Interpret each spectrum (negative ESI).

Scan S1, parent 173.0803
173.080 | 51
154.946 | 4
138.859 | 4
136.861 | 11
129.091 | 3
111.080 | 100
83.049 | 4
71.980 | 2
[M-H]- of C8H14O4, probably Suberic acid, O=C(O)CCCCCCC(=O)O. Likely class: Fatty Acyls. (p = 0.80). Observed at 97 s. CE 30.
Ranked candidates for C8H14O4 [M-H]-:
- Suberic acid, O=C(O)CCCCCCC(=O)O 0.80
- none of these 0.20
Fragment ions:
- 111.080 C7H11O-
- 173.080 C8H13O4- (precursor)

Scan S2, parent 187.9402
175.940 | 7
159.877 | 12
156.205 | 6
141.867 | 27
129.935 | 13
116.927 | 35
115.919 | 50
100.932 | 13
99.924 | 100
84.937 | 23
Likely inorganic or metal-containing ion. (p = 0.80). Observed at 93 s. CE 30.

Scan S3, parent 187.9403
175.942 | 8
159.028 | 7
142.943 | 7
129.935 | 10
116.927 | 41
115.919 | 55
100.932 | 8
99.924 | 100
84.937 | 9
Likely inorganic or metal-containing ion. (p = 0.80). Observed at 96 s. CE 30.

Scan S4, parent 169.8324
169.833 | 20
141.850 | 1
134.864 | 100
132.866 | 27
Likely inorganic or metal-containing ion. A better scan would help confirm this. (p = 0.78). Observed at 102 s. CE 30.

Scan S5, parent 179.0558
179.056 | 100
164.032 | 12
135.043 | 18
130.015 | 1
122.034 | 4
C7H7N4O2-; most likely C7H8N4O2 as [M-H]-. No structure assigned. A better scan would help confirm this. (p = 0.84). Observed at 99 s. CE 30.
Ranked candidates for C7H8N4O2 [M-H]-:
- Theophylline, Cn1c(=O)c2[nH]cnc2n(C)c1=O 0.19
- 1,9-dimethyl-7H-purine-6,8-dione, Cn1cnc2c([nH]c(=O)n2C)c1=O 0.07
- Paraxanthine, Cn1c(O)nc2ncn(C)c2c1=O 0.05
- 1,7-dimethyl-9H-purine-6,8-dione, Cn1cnc2[nH]c(=O)n(C)c2c1=O 0.03
- none of these 0.66
Fragment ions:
- 122.034 C5H4N3O-
- 179.056 C7H7N4O2- (precursor)

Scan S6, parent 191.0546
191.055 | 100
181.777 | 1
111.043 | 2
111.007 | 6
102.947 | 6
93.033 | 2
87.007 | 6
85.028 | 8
[M-H]- of C7H12O6; probably Quinic acid, O=C(O)C1(O)CC(O)C(O)C(O)C1 or a near isomer. Likely class: Organooxygen compounds. (p = 0.83). Observed at 97 s. CE 30.
Ranked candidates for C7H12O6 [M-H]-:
- Quinic acid, O=C(O)C1(O)CC(O)C(O)C(O)C1 0.39
- none of these 0.61
Fragment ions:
- 85.028 C4H5O2-
- 87.007 C3H3O3-
- 93.033 C6H5O-
- 111.007 C5H3O3-
- 111.043 C6H7O2-
- 191.055 C7H11O6- (precursor)

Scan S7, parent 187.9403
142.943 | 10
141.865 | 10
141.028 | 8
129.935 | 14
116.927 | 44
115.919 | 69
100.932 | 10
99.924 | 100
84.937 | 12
Likely inorganic or metal-containing ion. (p = 0.80). Observed at 100 s. CE 30.

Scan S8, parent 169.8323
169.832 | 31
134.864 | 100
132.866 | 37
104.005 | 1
Likely inorganic or metal-containing ion. A better scan would help confirm this. (p = 0.78). Observed at 108 s. CE 30.

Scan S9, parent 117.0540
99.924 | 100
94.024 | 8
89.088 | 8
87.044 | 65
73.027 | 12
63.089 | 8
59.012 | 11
Composition C5H9O3-; not identified further. The spectrum may be mixed. Observed at 101 s. CE 30.

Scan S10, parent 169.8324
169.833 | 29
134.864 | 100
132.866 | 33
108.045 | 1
Likely inorganic or metal-containing ion. A better scan would help confirm this. (p = 0.78). Observed at 105 s. CE 30.

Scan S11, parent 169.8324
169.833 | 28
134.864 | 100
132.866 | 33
Likely inorganic or metal-containing ion. A better scan would help confirm this. (p = 0.78). Observed at 95 s. CE 30.

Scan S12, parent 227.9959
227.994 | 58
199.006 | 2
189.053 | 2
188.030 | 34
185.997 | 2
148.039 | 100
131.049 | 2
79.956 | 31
Best ion formula, uncertain: C8H6NO5S-. (p = 0.72). Observed at 107 s. CE 30.
Ranked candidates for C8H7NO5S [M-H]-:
- Cc1nc2cc(S(=O)(=O)O)c(O)cc2o1 (in silico) 0.04
- (5-hydroxy-1H-indol-6-yl) hydrogen sulfate, O=S(=O)(O)Oc1cc2[nH]ccc2cc1O 0.04
- 5-methyl-2-oxo-3H-1,3-benzoxazole-6-sulfonic acid, Cc1cc2[nH]c(=O)oc2cc1S(=O)(=O)O 0.03
- none of these 0.89
Fragment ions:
- 148.039 C8H6NO2-
- 227.994 C8H6NO5S- (precursor)

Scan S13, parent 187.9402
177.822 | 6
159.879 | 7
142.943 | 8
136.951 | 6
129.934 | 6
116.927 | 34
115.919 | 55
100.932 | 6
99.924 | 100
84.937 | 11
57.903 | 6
Likely inorganic or metal-containing ion. (p = 0.80). Observed at 103 s. CE 30.

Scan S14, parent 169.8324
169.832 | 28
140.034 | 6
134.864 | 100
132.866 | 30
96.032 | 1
Likely inorganic or metal-containing ion. A better scan would help confirm this. (p = 0.78). Observed at 98 s. CE 30.

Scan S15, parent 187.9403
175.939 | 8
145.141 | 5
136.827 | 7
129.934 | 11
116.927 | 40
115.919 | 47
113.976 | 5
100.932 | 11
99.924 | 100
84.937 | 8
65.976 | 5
Likely inorganic or metal-containing ion. (p = 0.80). Observed at 107 s. CE 30.

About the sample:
Sample origin: Homo sapiens
MS platform: Thermo Q Exactive Plus Orbitrap
Sample: method: HILIC, negative mode; time: time point 17; material: jejunum lumen supernatant; factor: Time point 17
Dataset: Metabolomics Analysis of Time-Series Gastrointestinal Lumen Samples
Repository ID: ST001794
